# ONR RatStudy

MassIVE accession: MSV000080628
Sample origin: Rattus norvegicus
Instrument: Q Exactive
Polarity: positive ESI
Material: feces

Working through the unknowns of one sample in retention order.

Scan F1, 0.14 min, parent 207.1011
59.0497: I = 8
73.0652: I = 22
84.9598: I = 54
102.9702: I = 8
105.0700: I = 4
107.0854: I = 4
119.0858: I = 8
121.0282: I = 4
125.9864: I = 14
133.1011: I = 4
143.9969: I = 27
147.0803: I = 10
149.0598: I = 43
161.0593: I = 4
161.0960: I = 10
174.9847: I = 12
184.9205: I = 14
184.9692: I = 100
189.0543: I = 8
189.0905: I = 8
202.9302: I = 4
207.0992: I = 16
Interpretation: Likely formula C12H14O3 ([M+H]+, ion C12H15O3+). Some main peaks are unassigned, so the spectrum may be mixed.

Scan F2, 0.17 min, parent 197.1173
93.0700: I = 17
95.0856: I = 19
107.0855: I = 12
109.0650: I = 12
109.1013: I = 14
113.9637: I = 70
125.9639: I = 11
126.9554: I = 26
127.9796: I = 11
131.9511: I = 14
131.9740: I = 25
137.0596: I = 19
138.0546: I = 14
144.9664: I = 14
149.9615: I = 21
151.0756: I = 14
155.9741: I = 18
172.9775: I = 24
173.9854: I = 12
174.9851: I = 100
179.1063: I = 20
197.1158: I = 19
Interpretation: Likely formula C11H16O3 ([M+H]+, ion C11H17O3+). Some main peaks are unassigned, so the spectrum may be mixed.

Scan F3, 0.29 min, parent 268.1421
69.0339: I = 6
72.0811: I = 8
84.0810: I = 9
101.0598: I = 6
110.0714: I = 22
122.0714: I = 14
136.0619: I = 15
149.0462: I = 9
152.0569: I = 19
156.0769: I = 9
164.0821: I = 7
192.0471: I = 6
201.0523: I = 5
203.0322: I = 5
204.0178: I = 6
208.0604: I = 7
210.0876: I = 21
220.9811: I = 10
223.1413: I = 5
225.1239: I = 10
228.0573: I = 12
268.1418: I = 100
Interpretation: Low-mass fragments fit 84.0810 C5H10N+, 72.0811 C4H10N+, 69.0339 C4H5O+. Often a marker: 84.0810 (lysine or pipecolate immonium); isomers are possible.

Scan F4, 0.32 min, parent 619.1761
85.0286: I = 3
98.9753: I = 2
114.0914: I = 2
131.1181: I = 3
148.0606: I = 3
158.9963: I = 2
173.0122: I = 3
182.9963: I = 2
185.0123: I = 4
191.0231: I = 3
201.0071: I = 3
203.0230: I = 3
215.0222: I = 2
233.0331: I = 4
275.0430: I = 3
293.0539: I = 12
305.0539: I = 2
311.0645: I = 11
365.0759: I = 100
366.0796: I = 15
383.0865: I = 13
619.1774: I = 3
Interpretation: Formula candidates: C20H37N4O14P2+ (100% of fragment height).

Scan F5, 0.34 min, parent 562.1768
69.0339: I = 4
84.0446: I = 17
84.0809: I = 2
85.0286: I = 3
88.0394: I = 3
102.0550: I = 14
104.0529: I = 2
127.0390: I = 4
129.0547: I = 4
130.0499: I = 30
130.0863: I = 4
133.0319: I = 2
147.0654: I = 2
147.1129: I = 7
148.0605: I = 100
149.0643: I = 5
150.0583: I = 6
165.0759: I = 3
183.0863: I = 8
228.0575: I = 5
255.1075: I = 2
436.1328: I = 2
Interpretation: Low-mass fragments fit 147.1129 C6H15N2O2+, 130.0499 C5H8NO3+, 102.0550 C4H8NO2+, 84.0446 C4H6NO+. Often a marker: 84.0446 (glutamate or glutamine fragment); isomers are possible.

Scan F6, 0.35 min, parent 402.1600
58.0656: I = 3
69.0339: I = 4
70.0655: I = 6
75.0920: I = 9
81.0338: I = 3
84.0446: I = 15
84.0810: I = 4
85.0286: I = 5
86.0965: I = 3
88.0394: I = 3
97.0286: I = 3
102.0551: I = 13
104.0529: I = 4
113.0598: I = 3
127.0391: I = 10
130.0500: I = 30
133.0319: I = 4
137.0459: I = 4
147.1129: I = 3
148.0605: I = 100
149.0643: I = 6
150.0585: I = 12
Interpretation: Low-mass fragments fit 130.0500 C5H8NO3+, 102.0551 C4H8NO2+, 85.0286 C4H5O2+, 84.0446 C4H6NO+, 75.0920 C3H11N2+, 70.0655 C4H8N+.

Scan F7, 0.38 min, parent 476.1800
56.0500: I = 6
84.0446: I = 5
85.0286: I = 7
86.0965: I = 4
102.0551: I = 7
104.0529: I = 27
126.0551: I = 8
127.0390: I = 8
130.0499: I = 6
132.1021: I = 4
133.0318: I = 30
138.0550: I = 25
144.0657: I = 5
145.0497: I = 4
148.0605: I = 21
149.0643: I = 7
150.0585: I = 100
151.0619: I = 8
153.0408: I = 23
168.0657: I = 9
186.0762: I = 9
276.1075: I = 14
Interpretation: Low-mass fragments fit 144.0657 C6H10NO3+, 130.0499 C5H8NO3+, 102.0551 C4H8NO2+, 85.0286 C4H5O2+, 56.0500 C3H6N+.

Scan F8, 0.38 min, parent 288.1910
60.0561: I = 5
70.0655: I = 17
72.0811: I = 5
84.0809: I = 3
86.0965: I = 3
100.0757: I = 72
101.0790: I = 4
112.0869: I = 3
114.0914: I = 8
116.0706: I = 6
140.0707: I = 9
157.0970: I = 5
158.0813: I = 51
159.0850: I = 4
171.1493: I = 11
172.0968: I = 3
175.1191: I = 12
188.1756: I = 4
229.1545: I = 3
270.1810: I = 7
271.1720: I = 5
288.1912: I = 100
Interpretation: [M+H]+ of C13H25N3O4; best candidate, uncertain: N1-acetyl,N8-succinylspermidine, CC(=O)NCCCNCCCCNC(=O)CCC(=O)O. Estimated probability 0.61.
Ranked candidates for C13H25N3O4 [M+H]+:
  N1-acetyl,N8-succinylspermidine, CC(=O)NCCCNCCCCNC(=O)CCC(=O)O: 0.61
  none of these: 0.39
Annotated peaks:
  288.1912 = C13H26N3O4+ precursor
  270.1810 = C13H24N3O3+ (H2O lost)
  188.1756 = C9H22N3O+
  172.0968 = C8H14NO3+
  171.1493 = C9H19N2O+
  158.0813 = C7H12NO3+
  157.0970 = C7H13N2O2+
  140.0707 = C7H10NO2+
  116.0706 = C5H10NO2+
  114.0914 = C6H12NO+
  100.0757 = C5H10NO+
  72.0811 = C4H10N+
  70.0655 = C4H8N+

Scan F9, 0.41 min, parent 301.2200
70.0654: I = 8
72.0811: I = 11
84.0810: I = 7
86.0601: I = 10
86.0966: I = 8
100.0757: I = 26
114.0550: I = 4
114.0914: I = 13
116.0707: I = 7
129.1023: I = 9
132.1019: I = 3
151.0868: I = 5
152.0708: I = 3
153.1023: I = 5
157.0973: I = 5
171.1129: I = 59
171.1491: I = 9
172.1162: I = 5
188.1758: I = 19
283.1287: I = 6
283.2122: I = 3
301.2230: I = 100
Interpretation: Low-mass fragments fit 86.0966 C5H12N+, 86.0601 C4H8NO+, 84.0810 C5H10N+, 72.0811 C4H10N+, 70.0654 C4H8N+.

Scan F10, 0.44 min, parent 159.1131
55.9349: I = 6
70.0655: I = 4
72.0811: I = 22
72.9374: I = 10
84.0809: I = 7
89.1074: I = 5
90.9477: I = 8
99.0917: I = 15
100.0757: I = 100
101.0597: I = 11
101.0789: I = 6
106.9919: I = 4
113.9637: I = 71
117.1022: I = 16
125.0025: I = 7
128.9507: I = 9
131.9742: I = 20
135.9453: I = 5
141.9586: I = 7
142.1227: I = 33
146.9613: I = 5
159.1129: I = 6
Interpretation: Likely formula C7H14N2O2 ([M+H]+, ion C7H15N2O2+). Estimated probability 0.79.
Annotated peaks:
  159.1129 = C7H15N2O2+ precursor
  117.1022 = C5H13N2O+ (C2H2O lost)
  101.0597 = C5H9O2+ (C2H6N2 lost)
  100.0757 = C5H10NO+ (C2H5NO lost)
  99.0917 = C5H11N2+ (C2H4O2 lost)
  89.1074 = C4H13N2+ (C3H2O2 lost)
  84.0809 = C5H10N+ (C2H5NO2 lost)
  72.0811 = C4H10N+ (C3H5NO2 lost)
  70.0655 = C4H8N+ (C3H7NO2 lost)

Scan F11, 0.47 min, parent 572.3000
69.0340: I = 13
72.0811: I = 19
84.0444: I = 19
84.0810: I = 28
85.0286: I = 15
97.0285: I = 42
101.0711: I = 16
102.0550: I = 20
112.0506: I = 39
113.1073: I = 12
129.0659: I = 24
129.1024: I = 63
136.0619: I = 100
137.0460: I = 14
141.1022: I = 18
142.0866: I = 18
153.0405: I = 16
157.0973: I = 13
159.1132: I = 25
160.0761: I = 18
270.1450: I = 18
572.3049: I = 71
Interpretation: Low-mass fragments fit 142.0866 C7H12NO2+, 129.0659 C5H9N2O2+, 113.1073 C6H13N2+, 102.0550 C4H8NO2+, 101.0711 C4H9N2O+, 85.0286 C4H5O2+, 84.0810 C5H10N+, 84.0444 C4H6NO+, 72.0811 C4H10N+, 69.0340 C4H5O+. Often a marker: 84.0810 (lysine or pipecolate immonium), 84.0444 (glutamate or glutamine fragment); isomers are possible.

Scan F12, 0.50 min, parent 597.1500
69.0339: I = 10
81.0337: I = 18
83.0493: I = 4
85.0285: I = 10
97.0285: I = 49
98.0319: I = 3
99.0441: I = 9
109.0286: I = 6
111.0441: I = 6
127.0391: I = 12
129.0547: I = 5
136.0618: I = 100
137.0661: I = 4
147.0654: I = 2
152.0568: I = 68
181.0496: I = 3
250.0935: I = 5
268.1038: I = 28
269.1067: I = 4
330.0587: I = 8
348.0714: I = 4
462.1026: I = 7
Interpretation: Low-mass fragments fit 85.0285 C4H5O2+, 81.0337 C5H5O+, 69.0339 C4H5O+.

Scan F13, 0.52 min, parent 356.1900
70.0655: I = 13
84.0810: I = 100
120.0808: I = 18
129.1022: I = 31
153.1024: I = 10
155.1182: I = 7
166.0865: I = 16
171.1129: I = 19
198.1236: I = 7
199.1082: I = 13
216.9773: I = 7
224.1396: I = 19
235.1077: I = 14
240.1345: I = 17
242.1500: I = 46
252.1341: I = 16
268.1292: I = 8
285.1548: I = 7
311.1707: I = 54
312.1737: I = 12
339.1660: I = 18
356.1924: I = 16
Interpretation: Low-mass fragments fit 155.1182 C8H15N2O+, 120.0808 C8H10N+, 84.0810 C5H10N+, 70.0655 C4H8N+. Often a marker: 120.0808 (phenylalanine immonium), 84.0810 (lysine or pipecolate immonium); isomers are possible. Formula candidates: C14H30NO9+ (62% of fragment height).

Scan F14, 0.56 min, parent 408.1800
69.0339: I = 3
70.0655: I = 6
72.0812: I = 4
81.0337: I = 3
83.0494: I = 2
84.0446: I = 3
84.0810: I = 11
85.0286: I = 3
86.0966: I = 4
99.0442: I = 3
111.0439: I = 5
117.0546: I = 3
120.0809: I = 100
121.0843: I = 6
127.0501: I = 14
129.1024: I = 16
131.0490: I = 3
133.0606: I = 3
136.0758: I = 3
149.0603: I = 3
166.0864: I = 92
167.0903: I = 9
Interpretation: Likely formula C19H25N3O7 ([M+H]+, ion C19H26N3O7+). Estimated probability 0.75.
Annotated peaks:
  166.0864 = C9H12NO2+
  129.1024 = C6H13N2O+
  127.0501 = C5H7N2O2+
  120.0809 = C8H10N+
  111.0439 = C6H7O2+
  86.0966 = C5H12N+
  84.0810 = C5H10N+
  72.0812 = C4H10N+
  70.0655 = C4H8N+

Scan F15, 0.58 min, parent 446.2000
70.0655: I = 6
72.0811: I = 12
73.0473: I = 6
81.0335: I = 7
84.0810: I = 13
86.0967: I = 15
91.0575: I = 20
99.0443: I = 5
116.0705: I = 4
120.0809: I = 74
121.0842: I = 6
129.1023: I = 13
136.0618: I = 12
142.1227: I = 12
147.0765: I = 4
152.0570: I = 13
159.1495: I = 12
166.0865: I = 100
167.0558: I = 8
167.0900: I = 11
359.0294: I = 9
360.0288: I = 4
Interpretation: Low-mass fragments fit 159.1495 C8H19N2O+, 120.0809 C8H10N+, 99.0443 C5H7O2+, 86.0967 C5H12N+, 84.0810 C5H10N+, 72.0811 C4H10N+, 70.0655 C4H8N+. Often a marker: 120.0809 (phenylalanine immonium); isomers are possible.

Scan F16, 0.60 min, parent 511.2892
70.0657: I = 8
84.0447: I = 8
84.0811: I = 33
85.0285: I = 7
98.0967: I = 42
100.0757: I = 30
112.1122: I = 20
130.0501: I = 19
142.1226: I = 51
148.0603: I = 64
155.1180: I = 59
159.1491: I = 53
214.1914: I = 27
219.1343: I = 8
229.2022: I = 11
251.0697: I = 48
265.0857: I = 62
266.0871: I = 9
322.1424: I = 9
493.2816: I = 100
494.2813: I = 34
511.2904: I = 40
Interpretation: Low-mass fragments fit 130.0501 C5H8NO3+, 112.1122 C7H14N+, 98.0967 C6H12N+, 85.0285 C4H5O2+, 84.0811 C5H10N+, 84.0447 C4H6NO+, 70.0657 C4H8N+. Often a marker: 84.0811 (lysine or pipecolate immonium); isomers are possible. Formula candidates: C26H40N4NaO5+ (95% of fragment height).

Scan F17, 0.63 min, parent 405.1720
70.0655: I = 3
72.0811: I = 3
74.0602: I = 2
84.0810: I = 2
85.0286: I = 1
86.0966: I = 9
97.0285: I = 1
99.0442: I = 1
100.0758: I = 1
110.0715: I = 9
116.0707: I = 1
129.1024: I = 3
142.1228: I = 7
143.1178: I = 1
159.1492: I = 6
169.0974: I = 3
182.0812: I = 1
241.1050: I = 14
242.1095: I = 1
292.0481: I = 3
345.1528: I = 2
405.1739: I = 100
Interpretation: Low-mass fragments fit 142.1228 C8H16NO+, 129.1024 C6H13N2O+, 116.0707 C5H10NO2+, 86.0966 C5H12N+, 85.0286 C4H5O2+, 84.0810 C5H10N+, 74.0602 C3H8NO+, 72.0811 C4H10N+, 70.0655 C4H8N+. Often a marker: 86.0966 (leucine or isoleucine immonium), 84.0810 (lysine or pipecolate immonium), 70.0655 (proline immonium); isomers are possible. Formula candidates: C14H25N6O8+ (95% of fragment height).

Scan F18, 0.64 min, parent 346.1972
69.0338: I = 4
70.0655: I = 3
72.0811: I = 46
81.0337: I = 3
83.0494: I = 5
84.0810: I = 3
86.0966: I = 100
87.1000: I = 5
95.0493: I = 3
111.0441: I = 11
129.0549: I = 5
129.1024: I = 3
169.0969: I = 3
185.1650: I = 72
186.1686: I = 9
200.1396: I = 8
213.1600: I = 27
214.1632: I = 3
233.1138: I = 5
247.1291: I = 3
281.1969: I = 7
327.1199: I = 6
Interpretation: Likely formula C15H27N3O6 ([M+H]+, ion C15H28N3O6+). Likely class: Polypeptides. Estimated probability 0.96.
Ranked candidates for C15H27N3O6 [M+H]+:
  Val-Leu-Asp, CC(C)CC(NC(=O)C(N)C(C)C)C(=O)NC(CC(=O)O)C(=O)O: 0.11
  Val-Ile-Asp, CCC(C)C(NC(=O)C(N)C(C)C)C(=O)NC(CC(=O)O)C(=O)O: 0.05
  Leu-Val-Asp, CC(C)CC(N)C(=O)NC(C(=O)NC(CC(=O)O)C(=O)O)C(C)C: 0.03
  none of these: 0.81
Annotated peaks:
  233.1138 = C9H17N2O5+
  213.1600 = C11H21N2O2+
  200.1396 = C9H18N3O2+
  185.1650 = C10H21N2O+
  129.0549 = C6H9O3+
  111.0441 = C6H7O2+
  86.0966 = C5H12N+
  83.0494 = C5H7O+
  72.0811 = C4H10N+
  69.0338 = C4H5O+

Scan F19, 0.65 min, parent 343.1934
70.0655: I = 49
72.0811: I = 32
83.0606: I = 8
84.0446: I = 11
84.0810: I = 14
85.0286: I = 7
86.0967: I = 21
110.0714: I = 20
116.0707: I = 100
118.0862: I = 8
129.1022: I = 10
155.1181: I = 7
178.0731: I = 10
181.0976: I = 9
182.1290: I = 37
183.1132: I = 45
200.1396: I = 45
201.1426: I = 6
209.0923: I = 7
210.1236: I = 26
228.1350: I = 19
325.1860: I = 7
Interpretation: Low-mass fragments fit 155.1181 C8H15N2O+, 118.0862 C5H12NO2+, 116.0707 C5H10NO2+, 86.0967 C5H12N+, 85.0286 C4H5O2+, 84.0810 C5H10N+, 84.0446 C4H6NO+, 83.0606 C4H7N2+, 72.0811 C4H10N+, 70.0655 C4H8N+. Often a marker: 86.0967 (leucine or isoleucine immonium), 70.0655 (proline immonium); isomers are possible.

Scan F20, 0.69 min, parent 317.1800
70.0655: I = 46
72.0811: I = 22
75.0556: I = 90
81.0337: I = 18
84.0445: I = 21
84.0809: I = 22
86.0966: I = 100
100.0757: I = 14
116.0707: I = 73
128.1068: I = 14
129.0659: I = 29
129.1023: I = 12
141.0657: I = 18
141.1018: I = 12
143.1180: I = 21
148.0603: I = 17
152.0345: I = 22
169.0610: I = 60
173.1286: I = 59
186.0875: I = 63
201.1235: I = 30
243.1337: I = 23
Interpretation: Likely formula C13H24N4O5 ([M+H]+, ion C13H25N4O5+). Estimated probability 0.81.
Annotated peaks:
  243.1337 = C11H19N2O4+ (C2H6N2O lost)
  201.1235 = C9H17N2O3+
  186.0875 = C7H12N3O3+
  173.1286 = C8H17N2O2+
  169.0610 = C7H9N2O3+
  152.0345 = C7H6NO3+
  148.0603 = C5H10NO4+
  143.1180 = C7H15N2O+
  141.1018 = C7H13N2O+
  141.0657 = C6H9N2O2+
  129.1023 = C6H13N2O+
  129.0659 = C5H9N2O2+
  128.1068 = C7H14NO+
  116.0707 = C5H10NO2+
  100.0757 = C5H10NO+
  86.0966 = C5H12N+
  84.0809 = C5H10N+
  84.0445 = C4H6NO+
  81.0337 = C5H5O+
  75.0556 = C2H7N2O+
  72.0811 = C4H10N+
  70.0655 = C4H8N+

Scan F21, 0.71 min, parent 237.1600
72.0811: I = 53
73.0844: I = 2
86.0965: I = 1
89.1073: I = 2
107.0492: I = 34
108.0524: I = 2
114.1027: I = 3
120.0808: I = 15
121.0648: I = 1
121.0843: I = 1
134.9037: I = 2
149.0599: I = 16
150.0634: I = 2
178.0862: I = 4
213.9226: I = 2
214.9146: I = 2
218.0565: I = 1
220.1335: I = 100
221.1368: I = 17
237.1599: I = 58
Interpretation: [M+H]+ of C13H20N2O2; best candidate, uncertain: N-(4-aminobutyl)-3-(4-hydroxyphenyl)propanimidic acid, NCCCCNC(=O)CCc1ccc(O)cc1. Estimated probability 0.53.
Ranked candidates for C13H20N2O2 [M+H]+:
  N-(4-aminobutyl)-3-(4-hydroxyphenyl)propanimidic acid, NCCCCNC(=O)CCc1ccc(O)cc1: 0.53
  N-(4-aminobutyl)-3-(2-hydroxyphenyl)propanamide, NCCCCNC(=O)CCc1ccccc1O: 0.09
  none of these: 0.38
Annotated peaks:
  237.1599 = C13H21N2O2+ precursor
  220.1335 = C13H18NO2+ (NH3 lost)
  149.0599 = C9H9O2+ (C4H12N2 lost)
  120.0808 = C8H10N+
  107.0492 = C7H7O+
  72.0811 = C4H10N+

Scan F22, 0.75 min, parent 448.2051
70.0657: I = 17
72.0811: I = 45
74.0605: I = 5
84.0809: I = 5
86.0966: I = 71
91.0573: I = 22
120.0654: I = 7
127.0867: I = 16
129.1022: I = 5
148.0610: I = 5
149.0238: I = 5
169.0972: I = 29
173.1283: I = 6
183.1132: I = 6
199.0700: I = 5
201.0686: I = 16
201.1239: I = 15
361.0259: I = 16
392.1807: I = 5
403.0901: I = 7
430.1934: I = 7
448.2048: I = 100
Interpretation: Low-mass fragments fit 120.0654 C4H10NO3+, 86.0966 C5H12N+, 84.0809 C5H10N+, 74.0605 C3H8NO+, 72.0811 C4H10N+, 70.0657 C4H8N+. Often a marker: 86.0966 (leucine or isoleucine immonium), 70.0657 (proline immonium); isomers are possible. Formula candidates: C20H31N3NaO7+ (84% of fragment height).
